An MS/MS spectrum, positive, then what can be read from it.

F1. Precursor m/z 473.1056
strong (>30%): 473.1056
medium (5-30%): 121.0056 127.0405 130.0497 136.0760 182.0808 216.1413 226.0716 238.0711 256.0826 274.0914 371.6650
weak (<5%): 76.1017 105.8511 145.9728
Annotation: Best ion formula, uncertain: C18H26KO12+. This ion alone may not settle the call. Eluted at 21 s.

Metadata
Source: Solanum tuberosum
Acquired on: Orbitrap
Run details: material: tuber skin (periderm); extract: methanol with 1% acetic acid
Tags: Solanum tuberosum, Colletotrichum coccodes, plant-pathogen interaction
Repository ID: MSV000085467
